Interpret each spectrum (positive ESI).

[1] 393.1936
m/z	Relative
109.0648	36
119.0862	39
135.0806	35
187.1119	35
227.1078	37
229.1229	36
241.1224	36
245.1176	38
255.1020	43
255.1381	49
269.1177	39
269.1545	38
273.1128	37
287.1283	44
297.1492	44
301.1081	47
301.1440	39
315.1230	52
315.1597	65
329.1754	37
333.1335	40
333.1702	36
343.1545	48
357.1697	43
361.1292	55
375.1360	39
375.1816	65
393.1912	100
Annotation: Likely formula C21H28O7 ([M+H]+, ion C21H29O7+). Confidence 0.85. Retention time: 4.2 min.
Peaks:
  m/z 109.0648 C7H9O+
  m/z 119.0862 C9H11+
  m/z 135.0806 C9H11O+
  m/z 187.1119 C13H15O+
  m/z 227.1078 C15H15O2+
  m/z 229.1229 C15H17O2+
  m/z 241.1224 C16H17O2+
  m/z 245.1176 C15H17O3+
  m/z 255.1381 C17H19O2+
  m/z 269.1545 C18H21O2+
  m/z 273.1128 C16H17O4+
  m/z 287.1283 C17H19O4+
  m/z 297.1492 C19H21O3+
  m/z 301.1440 C18H21O4+
  m/z 315.1230 C18H19O5+
  m/z 315.1597 C19H23O4+
  m/z 329.1754 C20H25O4+
  m/z 333.1335 C18H21O6+
  m/z 333.1702 C19H25O5+
  m/z 343.1545 C20H23O5+
  m/z 357.1697 C21H25O5+
  m/z 375.1816 C21H27O6+
  m/z 393.1912 C21H29O7+ precursor

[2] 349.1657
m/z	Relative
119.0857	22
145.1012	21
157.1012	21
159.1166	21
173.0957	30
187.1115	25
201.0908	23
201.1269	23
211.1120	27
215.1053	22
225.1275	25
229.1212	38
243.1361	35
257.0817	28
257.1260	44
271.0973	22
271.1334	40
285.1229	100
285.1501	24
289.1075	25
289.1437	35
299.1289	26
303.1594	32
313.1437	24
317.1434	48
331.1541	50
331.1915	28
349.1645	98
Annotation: Likely formula C19H24O6 ([M+H]+, ion C19H25O6+). Confidence 0.76. Retention time: 4.2 min.
Peaks:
  m/z 119.0857 C9H11+
  m/z 145.1012 C11H13+
  m/z 157.1012 C12H13+
  m/z 159.1166 C12H15+
  m/z 173.0957 C12H13O+
  m/z 187.1115 C13H15O+
  m/z 201.0908 C13H13O2+
  m/z 201.1269 C14H17O+
  m/z 211.1120 C15H15O+
  m/z 225.1275 C16H17O+
  m/z 271.0973 C16H15O4+
  m/z 271.1334 C17H19O3+
  m/z 285.1501 C18H21O3+
  m/z 289.1075 C16H17O5+
  m/z 289.1437 C17H21O4+
  m/z 299.1289 C18H19O4+
  m/z 303.1594 C18H23O4+
  m/z 313.1437 C19H21O4+
  m/z 331.1541 C19H23O5+
  m/z 349.1645 C19H25O6+ precursor

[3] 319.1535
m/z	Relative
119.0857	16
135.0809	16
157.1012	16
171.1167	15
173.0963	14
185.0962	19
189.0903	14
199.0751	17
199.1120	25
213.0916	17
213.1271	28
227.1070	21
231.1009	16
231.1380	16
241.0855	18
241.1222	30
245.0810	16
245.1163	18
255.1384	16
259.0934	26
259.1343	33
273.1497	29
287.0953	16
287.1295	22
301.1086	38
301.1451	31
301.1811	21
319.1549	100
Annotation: Composition C18H23O5+; not identified further. Confidence 1.00. Retention time: 4.3 min.
Peaks:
  m/z 119.0857 C9H11+
  m/z 135.0809 C9H11O+
  m/z 157.1012 C12H13+
  m/z 171.1167 C13H15+
  m/z 173.0963 C12H13O+
  m/z 185.0962 C13H13O+
  m/z 199.0751 C13H11O2+
  m/z 199.1120 C14H15O+
  m/z 213.0916 C14H13O2+
  m/z 213.1271 C15H17O+
  m/z 227.1070 C15H15O2+
  m/z 231.1380 C15H19O2+
  m/z 241.0855 C15H13O3+
  m/z 241.1222 C16H17O2+
  m/z 245.0810 C14H13O4+
  m/z 255.1384 C17H19O2+
  m/z 259.1343 C16H19O3+
  m/z 273.1497 C17H21O3+
  m/z 287.1295 C17H19O4+
  m/z 301.1451 C18H21O4+
  m/z 319.1549 C18H23O5+ precursor

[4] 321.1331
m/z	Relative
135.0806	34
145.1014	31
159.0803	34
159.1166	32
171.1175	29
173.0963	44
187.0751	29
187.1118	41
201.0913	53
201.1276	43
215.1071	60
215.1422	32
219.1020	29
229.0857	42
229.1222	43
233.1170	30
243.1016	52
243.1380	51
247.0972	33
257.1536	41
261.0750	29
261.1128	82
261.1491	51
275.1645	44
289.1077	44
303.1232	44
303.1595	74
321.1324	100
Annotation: Likely formula C17H20O6 ([M+H]+, ion C17H21O6+). This scan alone may not settle the call. Confidence 0.83. Retention time: 4.3 min.
Peaks:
  m/z 135.0806 C9H11O+
  m/z 145.1014 C11H13+
  m/z 159.0803 C11H11O+
  m/z 159.1166 C12H15+
  m/z 171.1175 C13H15+
  m/z 173.0963 C12H13O+
  m/z 187.0751 C12H11O2+
  m/z 187.1118 C13H15O+
  m/z 201.0913 C13H13O2+
  m/z 201.1276 C14H17O+
  m/z 215.1071 C14H15O2+
  m/z 219.1020 C13H15O3+
  m/z 229.0857 C14H13O3+
  m/z 229.1222 C15H17O2+
  m/z 233.1170 C14H17O3+
  m/z 243.1016 C15H15O3+
  m/z 243.1380 C16H19O2+
  m/z 247.0972 C14H15O4+
  m/z 261.1128 C15H17O4+
  m/z 289.1077 C16H17O5+
  m/z 303.1232 C17H19O5+
  m/z 321.1324 C17H21O6+ precursor

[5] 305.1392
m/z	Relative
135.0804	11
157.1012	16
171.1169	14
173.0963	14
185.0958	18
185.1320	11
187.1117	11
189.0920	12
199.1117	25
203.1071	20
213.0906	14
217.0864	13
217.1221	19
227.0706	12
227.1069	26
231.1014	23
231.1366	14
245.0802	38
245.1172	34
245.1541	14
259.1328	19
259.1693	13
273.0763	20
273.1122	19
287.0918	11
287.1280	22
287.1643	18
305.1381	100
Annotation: Composition C17H21O5+; not identified further. Confidence 0.94. Retention time: 4.3 min.
Peaks:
  m/z 135.0804 C9H11O+
  m/z 157.1012 C12H13+
  m/z 171.1169 C13H15+
  m/z 173.0963 C12H13O+
  m/z 185.0958 C13H13O+
  m/z 185.1320 C14H17+
  m/z 187.1117 C13H15O+
  m/z 189.0920 C12H13O2+
  m/z 199.1117 C14H15O+
  m/z 203.1071 C13H15O2+
  m/z 213.0906 C14H13O2+
  m/z 217.0864 C13H13O3+
  m/z 217.1221 C14H17O2+
  m/z 227.0706 C14H11O3+
  m/z 227.1069 C15H15O2+
  m/z 231.1014 C14H15O3+
  m/z 245.1172 C15H17O3+
  m/z 259.1328 C16H19O3+
  m/z 273.1122 C16H17O4+
  m/z 287.1280 C17H19O4+
  m/z 305.1381 C17H21O5+ precursor

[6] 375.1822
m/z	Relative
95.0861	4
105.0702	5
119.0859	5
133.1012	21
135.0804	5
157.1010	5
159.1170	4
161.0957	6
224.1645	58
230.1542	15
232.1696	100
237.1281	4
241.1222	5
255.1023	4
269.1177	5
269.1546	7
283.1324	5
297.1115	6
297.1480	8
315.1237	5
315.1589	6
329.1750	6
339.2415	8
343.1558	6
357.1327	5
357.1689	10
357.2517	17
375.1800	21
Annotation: Likely formula C21H26O6 ([M+H]+, ion C21H27O6+). Some main peaks are unassigned, so the spectrum may be mixed. Retention time: 4.3 min.

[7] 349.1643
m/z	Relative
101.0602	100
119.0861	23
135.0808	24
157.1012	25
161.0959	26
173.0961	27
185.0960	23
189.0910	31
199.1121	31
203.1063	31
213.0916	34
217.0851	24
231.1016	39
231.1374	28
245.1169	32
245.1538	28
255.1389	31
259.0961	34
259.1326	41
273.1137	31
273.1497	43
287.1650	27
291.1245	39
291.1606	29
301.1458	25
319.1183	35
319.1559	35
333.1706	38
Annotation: Composition C19H25O6+; not identified further. This scan alone may not settle the call. Confidence 0.96. Retention time: 4.3 min.
Peaks:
  m/z 101.0602 C5H9O2+
  m/z 119.0861 C9H11+
  m/z 135.0808 C9H11O+
  m/z 157.1012 C12H13+
  m/z 161.0959 C11H13O+
  m/z 173.0961 C12H13O+
  m/z 185.0960 C13H13O+
  m/z 189.0910 C12H13O2+
  m/z 199.1121 C14H15O+
  m/z 203.1063 C13H15O2+
  m/z 213.0916 C14H13O2+
  m/z 231.1016 C14H15O3+
  m/z 231.1374 C15H19O2+
  m/z 245.1169 C15H17O3+
  m/z 245.1538 C16H21O2+
  m/z 255.1389 C17H19O2+
  m/z 259.0961 C15H15O4+
  m/z 259.1326 C16H19O3+
  m/z 273.1137 C16H17O4+
  m/z 273.1497 C17H21O3+
  m/z 287.1650 C18H23O3+
  m/z 291.1245 C16H19O5+
  m/z 291.1606 C17H23O4+
  m/z 301.1458 C18H21O4+
  m/z 319.1183 C17H19O6+
  m/z 319.1559 C18H23O5+

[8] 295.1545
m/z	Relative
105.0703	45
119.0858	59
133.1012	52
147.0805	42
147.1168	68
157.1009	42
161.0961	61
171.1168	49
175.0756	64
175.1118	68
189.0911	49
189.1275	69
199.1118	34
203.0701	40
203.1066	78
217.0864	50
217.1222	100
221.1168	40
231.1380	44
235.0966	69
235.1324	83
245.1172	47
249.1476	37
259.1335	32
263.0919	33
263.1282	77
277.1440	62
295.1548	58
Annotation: Likely formula C16H22O5 ([M+H]+, ion C16H23O5+). Confidence 0.86. Retention time: 4.4 min.
Peaks:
  m/z 105.0703 C8H9+
  m/z 119.0858 C9H11+
  m/z 133.1012 C10H13+
  m/z 147.0805 C10H11O+
  m/z 147.1168 C11H15+
  m/z 157.1009 C12H13+
  m/z 161.0961 C11H13O+
  m/z 171.1168 C13H15+
  m/z 175.0756 C11H11O2+
  m/z 175.1118 C12H15O+
  m/z 189.0911 C12H13O2+
  m/z 189.1275 C13H17O+
  m/z 199.1118 C14H15O+
  m/z 203.1066 C13H15O2+
  m/z 217.0864 C13H13O3+
  m/z 217.1222 C14H17O2+
  m/z 221.1168 C13H17O3+
  m/z 231.1380 C15H19O2+
  m/z 235.0966 C13H15O4+
  m/z 235.1324 C14H19O3+
  m/z 245.1172 C15H17O3+
  m/z 259.1335 C16H19O3+
  m/z 263.1282 C15H19O4+
  m/z 277.1440 C16H21O4+
  m/z 295.1548 C16H23O5+ precursor

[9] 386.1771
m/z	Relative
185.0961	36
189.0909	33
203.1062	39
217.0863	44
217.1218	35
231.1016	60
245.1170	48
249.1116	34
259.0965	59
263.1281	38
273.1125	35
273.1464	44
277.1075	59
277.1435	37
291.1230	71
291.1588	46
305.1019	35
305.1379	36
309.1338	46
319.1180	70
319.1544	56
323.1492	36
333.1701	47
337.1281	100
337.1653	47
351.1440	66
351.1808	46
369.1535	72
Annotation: Not annotated. Retention time: 4.4 min.

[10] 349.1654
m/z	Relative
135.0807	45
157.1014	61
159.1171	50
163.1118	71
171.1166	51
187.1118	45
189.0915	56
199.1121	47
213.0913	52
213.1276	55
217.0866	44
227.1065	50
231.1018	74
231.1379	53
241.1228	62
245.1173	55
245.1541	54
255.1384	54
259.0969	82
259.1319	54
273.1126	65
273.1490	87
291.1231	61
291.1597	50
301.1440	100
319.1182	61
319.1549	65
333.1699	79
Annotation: Tentative composition C19H25O6+. Confidence 0.79. Retention time: 4.4 min.
Peaks:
  m/z 135.0807 C9H11O+
  m/z 157.1014 C12H13+
  m/z 159.1171 C12H15+
  m/z 163.1118 C11H15O+
  m/z 171.1166 C13H15+
  m/z 187.1118 C13H15O+
  m/z 189.0915 C12H13O2+
  m/z 199.1121 C14H15O+
  m/z 213.0913 C14H13O2+
  m/z 213.1276 C15H17O+
  m/z 217.0866 C13H13O3+
  m/z 227.1065 C15H15O2+
  m/z 231.1018 C14H15O3+
  m/z 231.1379 C15H19O2+
  m/z 241.1228 C16H17O2+
  m/z 245.1173 C15H17O3+
  m/z 245.1541 C16H21O2+
  m/z 255.1384 C17H19O2+
  m/z 259.0969 C15H15O4+
  m/z 273.1126 C16H17O4+
  m/z 273.1490 C17H21O3+
  m/z 291.1231 C16H19O5+
  m/z 291.1597 C17H23O4+
  m/z 301.1440 C18H21O4+
  m/z 319.1182 C17H19O6+
  m/z 319.1549 C18H23O5+

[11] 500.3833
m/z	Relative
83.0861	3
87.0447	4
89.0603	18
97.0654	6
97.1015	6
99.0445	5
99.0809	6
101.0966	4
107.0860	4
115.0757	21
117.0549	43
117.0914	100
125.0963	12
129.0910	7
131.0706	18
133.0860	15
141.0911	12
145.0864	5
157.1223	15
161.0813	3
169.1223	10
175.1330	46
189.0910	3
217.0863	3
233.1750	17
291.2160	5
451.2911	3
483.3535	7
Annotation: By mass alone: 117.0914 C6H13O2+, 117.0549 C5H9O3+, 115.0757 C6H11O2+, 99.0809 C6H11O+, 97.1015 C7H13+, 97.0654 C6H9O+, 89.0603 C4H9O2+. Retention time: 4.5 min.

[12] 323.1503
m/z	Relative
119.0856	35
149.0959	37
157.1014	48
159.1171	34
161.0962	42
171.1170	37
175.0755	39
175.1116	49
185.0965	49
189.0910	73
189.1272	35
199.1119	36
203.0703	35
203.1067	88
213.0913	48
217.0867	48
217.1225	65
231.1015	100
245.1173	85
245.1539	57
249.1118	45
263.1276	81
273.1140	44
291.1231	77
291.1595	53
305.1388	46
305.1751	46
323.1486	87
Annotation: Likely formula C17H22O6 ([M+H]+, ion C17H23O6+). Confidence 0.86. Retention time: 4.5 min.
Peaks:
  m/z 119.0856 C9H11+
  m/z 149.0959 C10H13O+
  m/z 157.1014 C12H13+
  m/z 159.1171 C12H15+
  m/z 161.0962 C11H13O+
  m/z 171.1170 C13H15+
  m/z 175.0755 C11H11O2+
  m/z 175.1116 C12H15O+
  m/z 185.0965 C13H13O+
  m/z 189.0910 C12H13O2+
  m/z 189.1272 C13H17O+
  m/z 199.1119 C14H15O+
  m/z 203.0703 C12H11O3+
  m/z 203.1067 C13H15O2+
  m/z 213.0913 C14H13O2+
  m/z 217.0867 C13H13O3+
  m/z 217.1225 C14H17O2+
  m/z 231.1015 C14H15O3+
  m/z 245.1173 C15H17O3+
  m/z 245.1539 C16H21O2+
  m/z 249.1118 C14H17O4+
  m/z 263.1276 C15H19O4+
  m/z 273.1140 C16H17O4+
  m/z 291.1231 C16H19O5+
  m/z 305.1388 C17H21O5+
  m/z 323.1486 C17H23O6+ precursor

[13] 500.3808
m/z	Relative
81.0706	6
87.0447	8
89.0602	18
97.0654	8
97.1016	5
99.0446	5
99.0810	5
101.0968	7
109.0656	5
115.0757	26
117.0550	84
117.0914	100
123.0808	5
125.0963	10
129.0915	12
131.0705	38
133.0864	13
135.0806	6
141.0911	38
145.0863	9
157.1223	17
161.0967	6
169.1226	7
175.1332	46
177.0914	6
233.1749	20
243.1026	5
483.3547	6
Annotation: [M+NH4]+ of C24H50O9; a weak lead is PPG (8), CC(O)COC(C)COC(C)COC(C)COC(C)COC(C)COC(C)COC(C)CO or something close to it. This scan alone may not settle the call. Confidence 0.66. Retention time: 4.5 min.
Structure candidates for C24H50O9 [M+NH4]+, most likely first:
  16% PPG (8), CC(O)COC(C)COC(C)COC(C)COC(C)COC(C)COC(C)COC(C)CO
  84% none of these
Peaks:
  m/z 81.0706 C6H9+
  m/z 87.0447 C4H7O2+
  m/z 89.0602 C4H9O2+
  m/z 97.0654 C6H9O+
  m/z 97.1016 C7H13+
  m/z 99.0446 C5H7O2+
  m/z 99.0810 C6H11O+
  m/z 101.0968 C6H13O+
  m/z 109.0656 C7H9O+
  m/z 115.0757 C6H11O2+
  m/z 117.0550 C5H9O3+
  m/z 117.0914 C6H13O2+
  m/z 123.0808 C8H11O+
  m/z 125.0963 C8H13O+
  m/z 129.0915 C7H13O2+
  m/z 131.0705 C6H11O3+
  m/z 133.0864 C6H13O3+
  m/z 135.0806 C9H11O+
  m/z 141.0911 C8H13O2+
  m/z 145.0863 C7H13O3+
  m/z 157.1223 C9H17O2+
  m/z 161.0967 C11H13O+
  m/z 169.1226 C10H17O2+
  m/z 175.1332 C9H19O3+
  m/z 177.0914 C11H13O2+
  m/z 233.1749 C12H25O4+
  m/z 483.3547 C24H51O9+

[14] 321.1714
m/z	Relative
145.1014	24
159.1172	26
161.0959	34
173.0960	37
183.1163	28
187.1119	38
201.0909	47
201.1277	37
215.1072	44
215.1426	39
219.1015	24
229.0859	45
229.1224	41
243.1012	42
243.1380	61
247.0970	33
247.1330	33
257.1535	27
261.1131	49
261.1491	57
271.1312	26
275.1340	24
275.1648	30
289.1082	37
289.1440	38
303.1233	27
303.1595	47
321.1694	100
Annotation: Tentative composition C18H25O5+. Confidence 0.80. Retention time: 4.6 min.
Peaks:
  m/z 145.1014 C11H13+
  m/z 159.1172 C12H15+
  m/z 161.0959 C11H13O+
  m/z 173.0960 C12H13O+
  m/z 187.1119 C13H15O+
  m/z 201.0909 C13H13O2+
  m/z 201.1277 C14H17O+
  m/z 215.1072 C14H15O2+
  m/z 215.1426 C15H19O+
  m/z 219.1015 C13H15O3+
  m/z 229.1224 C15H17O2+
  m/z 243.1012 C15H15O3+
  m/z 243.1380 C16H19O2+
  m/z 247.0970 C14H15O4+
  m/z 247.1330 C15H19O3+
  m/z 257.1535 C17H21O2+
  m/z 261.1131 C15H17O4+
  m/z 261.1491 C16H21O3+
  m/z 275.1648 C17H23O3+
  m/z 289.1440 C17H21O4+
  m/z 303.1595 C18H23O4+
  m/z 321.1694 C18H25O5+ precursor

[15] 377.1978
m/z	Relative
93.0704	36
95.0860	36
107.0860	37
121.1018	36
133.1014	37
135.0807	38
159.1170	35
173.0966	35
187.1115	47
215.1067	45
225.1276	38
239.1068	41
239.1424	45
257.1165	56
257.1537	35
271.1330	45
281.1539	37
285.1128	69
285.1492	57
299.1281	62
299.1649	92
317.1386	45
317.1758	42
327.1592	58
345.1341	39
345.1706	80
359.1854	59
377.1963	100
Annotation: Tentative composition C21H29O6+. Confidence 0.80. Retention time: 4.7 min.
Peaks:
  m/z 93.0704 C7H9+
  m/z 95.0860 C7H11+
  m/z 107.0860 C8H11+
  m/z 121.1018 C9H13+
  m/z 133.1014 C10H13+
  m/z 135.0807 C9H11O+
  m/z 159.1170 C12H15+
  m/z 173.0966 C12H13O+
  m/z 187.1115 C13H15O+
  m/z 215.1067 C14H15O2+
  m/z 225.1276 C16H17O+
  m/z 257.1537 C17H21O2+
  m/z 271.1330 C17H19O3+
  m/z 281.1539 C19H21O2+
  m/z 285.1492 C18H21O3+
  m/z 299.1281 C18H19O4+
  m/z 299.1649 C19H23O3+
  m/z 317.1386 C18H21O5+
  m/z 317.1758 C19H25O4+
  m/z 327.1592 C20H23O4+
  m/z 345.1706 C20H25O5+
  m/z 359.1854 C21H27O5+
  m/z 377.1963 C21H29O6+ precursor

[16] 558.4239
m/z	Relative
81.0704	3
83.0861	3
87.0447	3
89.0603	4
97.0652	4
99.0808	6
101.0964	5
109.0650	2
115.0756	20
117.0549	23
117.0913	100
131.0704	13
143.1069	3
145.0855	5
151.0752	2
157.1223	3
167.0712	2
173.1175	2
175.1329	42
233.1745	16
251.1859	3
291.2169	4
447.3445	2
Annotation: Tentatively PPG (9), CC(O)COC(C)COC(C)COC(C)COC(C)COC(C)COC(C)COC(C)COC(C)CO (C27H56O10, [M+NH4]+). Class: Organooxygen compounds. Confidence 0.54. Retention time: 4.8 min.
Structure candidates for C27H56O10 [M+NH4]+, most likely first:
  54% PPG (9), CC(O)COC(C)COC(C)COC(C)COC(C)COC(C)COC(C)COC(C)COC(C)CO
  46% none of these
Peaks:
  m/z 97.0652 C6H9O+
  m/z 99.0808 C6H11O+
  m/z 101.0964 C6H13O+
  m/z 115.0756 C6H11O2+
  m/z 117.0549 C5H9O3+
  m/z 117.0913 C6H13O2+
  m/z 131.0704 C6H11O3+
  m/z 145.0855 C7H13O3+
  m/z 175.1329 C9H19O3+
  m/z 233.1745 C12H25O4+

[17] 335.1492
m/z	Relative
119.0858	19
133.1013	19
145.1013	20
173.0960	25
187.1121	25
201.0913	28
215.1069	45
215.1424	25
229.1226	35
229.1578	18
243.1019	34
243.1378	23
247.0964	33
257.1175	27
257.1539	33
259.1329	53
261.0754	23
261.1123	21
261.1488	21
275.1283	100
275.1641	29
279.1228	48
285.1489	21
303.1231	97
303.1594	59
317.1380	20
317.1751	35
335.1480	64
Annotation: Likely metal adduct ion. Confidence 0.67. Retention time: 4.8 min.

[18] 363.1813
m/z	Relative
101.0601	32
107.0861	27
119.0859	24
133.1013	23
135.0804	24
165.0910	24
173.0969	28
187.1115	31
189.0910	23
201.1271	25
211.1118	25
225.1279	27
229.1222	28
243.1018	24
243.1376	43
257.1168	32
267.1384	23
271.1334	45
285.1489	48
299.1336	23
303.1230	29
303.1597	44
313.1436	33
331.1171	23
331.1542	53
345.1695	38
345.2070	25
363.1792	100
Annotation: Likely formula C20H26O6 ([M+H]+, ion C20H27O6+). Confidence 0.86. Retention time: 4.8 min.
Peaks:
  m/z 101.0601 C5H9O2+
  m/z 107.0861 C8H11+
  m/z 119.0859 C9H11+
  m/z 133.1013 C10H13+
  m/z 135.0804 C9H11O+
  m/z 165.0910 C10H13O2+
  m/z 173.0969 C12H13O+
  m/z 187.1115 C13H15O+
  m/z 189.0910 C12H13O2+
  m/z 201.1271 C14H17O+
  m/z 211.1118 C15H15O+
  m/z 225.1279 C16H17O+
  m/z 229.1222 C15H17O2+
  m/z 243.1018 C15H15O3+
  m/z 243.1376 C16H19O2+
  m/z 257.1168 C16H17O3+
  m/z 267.1384 C18H19O2+
  m/z 271.1334 C17H19O3+
  m/z 285.1489 C18H21O3+
  m/z 303.1230 C17H19O5+
  m/z 303.1597 C18H23O4+
  m/z 313.1436 C19H21O4+
  m/z 331.1542 C19H23O5+
  m/z 345.1695 C20H25O5+
  m/z 363.1792 C20H27O6+ precursor

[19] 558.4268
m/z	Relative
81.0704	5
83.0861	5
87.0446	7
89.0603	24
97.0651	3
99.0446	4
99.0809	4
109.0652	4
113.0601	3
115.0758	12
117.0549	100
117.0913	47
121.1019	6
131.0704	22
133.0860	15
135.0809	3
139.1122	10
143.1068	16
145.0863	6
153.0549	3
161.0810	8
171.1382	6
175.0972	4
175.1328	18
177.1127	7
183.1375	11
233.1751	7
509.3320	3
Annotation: By mass alone: 139.1122 C9H15O+, 121.1019 C9H13+, 117.0549 C5H9O3+, 115.0758 C6H11O2+, 89.0603 C4H9O2+, 87.0446 C4H7O2+. Retention time: 4.8 min.

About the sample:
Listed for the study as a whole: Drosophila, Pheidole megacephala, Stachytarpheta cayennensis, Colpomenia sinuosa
Instrument: Q Exactive
Preparation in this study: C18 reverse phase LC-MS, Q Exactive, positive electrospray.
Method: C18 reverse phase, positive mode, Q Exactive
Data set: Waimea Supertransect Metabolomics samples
